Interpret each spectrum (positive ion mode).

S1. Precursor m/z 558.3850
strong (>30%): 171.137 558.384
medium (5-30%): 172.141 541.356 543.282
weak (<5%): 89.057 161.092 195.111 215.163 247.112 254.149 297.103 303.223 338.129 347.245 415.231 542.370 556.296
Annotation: Tentatively CCCCCCCC(=O)OCCOCCOCCOCCOCCOCCOCCOCCOCCO (C26H52O11, [M+NH4]+). This scan alone may not settle the call. (p = 0.70). Elutes at 5.0 min.
Peak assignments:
- 558.384 precursor
- 541.356 C26H53O11+ loss of NH3
- 215.163 C12H23O3+
- 171.137 C10H19O2+
Ranked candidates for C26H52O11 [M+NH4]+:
- CCCCCCCC(=O)OCCOCCOCCOCCOCCOCCOCCOCCOCCO (70%)
- CCCCC(CC)C(=O)OCCOCCOCCOCCOCCOCCOCCOCCOCCO (5%)
- other (25%)

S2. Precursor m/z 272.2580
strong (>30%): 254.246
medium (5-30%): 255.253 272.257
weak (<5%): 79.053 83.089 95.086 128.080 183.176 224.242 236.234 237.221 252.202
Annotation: Likely formula C16H33NO2 ([M+H]+, ion C16H34NO2+). This scan alone may not settle the call. (p = 0.72). Elutes at 5.0 min.
Peak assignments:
- 272.257 precursor
- 254.246 C16H32NO+ loss of H2O
- 95.086 C7H11+ loss of C9H23NO2

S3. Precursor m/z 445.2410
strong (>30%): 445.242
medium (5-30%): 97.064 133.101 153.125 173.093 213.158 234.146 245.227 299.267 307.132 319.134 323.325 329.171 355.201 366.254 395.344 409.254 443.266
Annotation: Ion formula C20H38NaO9+; adduct and structure open. This scan alone may not settle the call. Elutes at 5.0 min.

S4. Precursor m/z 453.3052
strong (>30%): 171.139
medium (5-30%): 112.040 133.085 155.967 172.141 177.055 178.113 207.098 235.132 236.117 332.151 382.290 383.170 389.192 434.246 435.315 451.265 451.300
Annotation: Likely formula C22H44O9 ([M+H]+, ion C22H45O9+). This scan alone may not settle the call. (p = 0.92). Elutes at 5.0 min.
Peak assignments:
- 235.132 C14H19O3+
- 177.055 C10H9O3+
- 171.139 C10H19O2+
- 133.085 C6H13O3+
Ranked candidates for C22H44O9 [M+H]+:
- CCCCCCCC(=O)OCCOCCOCCOCCOCCOCCOCCO (32%)
- CCCCC(CC)C(=O)OCCOCCOCCOCCOCCOCCOCCO (19%)
- other (49%)

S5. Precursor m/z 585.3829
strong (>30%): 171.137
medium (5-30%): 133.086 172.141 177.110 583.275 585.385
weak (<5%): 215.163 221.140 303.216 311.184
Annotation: Best ion formula, uncertain: C28H57O12+. This scan alone may not settle the call. (p = 0.82). Elutes at 5.0 min.
Peak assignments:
- 585.385 precursor
- 171.137 C10H19O2+
- 133.086 C6H13O3+
Ranked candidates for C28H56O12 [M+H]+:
- CCCCCCCC(=O)OCCOCCOCCOCCOCCOCCOCCOCCOCCOCCO (7%)
- CCCCC(CC)C(=O)OCCOCCOCCOCCOCCOCCOCCOCCOCCOCCO (4%)
- other (89%)

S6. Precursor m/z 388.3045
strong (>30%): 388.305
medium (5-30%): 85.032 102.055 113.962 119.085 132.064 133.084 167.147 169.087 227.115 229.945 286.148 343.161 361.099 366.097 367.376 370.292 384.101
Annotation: Best ion formula, uncertain: C21H42NO5+. Elutes at 5.0 min.

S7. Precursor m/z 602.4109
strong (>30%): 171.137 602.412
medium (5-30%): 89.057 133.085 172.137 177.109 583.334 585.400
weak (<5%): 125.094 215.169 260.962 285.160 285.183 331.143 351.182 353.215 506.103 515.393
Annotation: Best ion formula, uncertain: C28H60NO12+. (p = 0.60). Elutes at 5.0 min.
Peak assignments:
- 602.412 precursor
- 353.215 C16H33O8+
- 285.183 C19H25O2+
- 171.137 C10H19O2+
- 133.085 C6H13O3+
Ranked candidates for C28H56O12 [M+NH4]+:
- CCCCCCCC(=O)OCCOCCOCCOCCOCCOCCOCCOCCOCCOCCO (13%)
- other (87%)

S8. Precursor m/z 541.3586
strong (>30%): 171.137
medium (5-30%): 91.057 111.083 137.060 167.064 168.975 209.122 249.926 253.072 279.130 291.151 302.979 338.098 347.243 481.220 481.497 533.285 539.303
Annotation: Likely formula C26H52O11 ([M+H]+, ion C26H53O11+). This scan alone may not settle the call. (p = 0.92). Elutes at 5.0 min.
Peak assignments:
- 347.243 C18H35O6+ loss of C8H18O5
- 253.072 C12H13O6+
- 171.137 C10H19O2+
- 137.060 C8H9O2+
Ranked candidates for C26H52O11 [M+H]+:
- CCCCCCCC(=O)OCCOCCOCCOCCOCCOCCOCCOCCOCCO (46%)
- CCCCC(CC)C(=O)OCCOCCOCCOCCOCCOCCOCCOCCOCCO (13%)
- other (41%)

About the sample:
Sample origin: Homo sapiens
Acquired on: maXis
Preparation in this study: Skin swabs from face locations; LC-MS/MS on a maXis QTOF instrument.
Time: end of washout, week 4
Material: facial skin swab
Treatment: no cleanser (washout, water only)
Project: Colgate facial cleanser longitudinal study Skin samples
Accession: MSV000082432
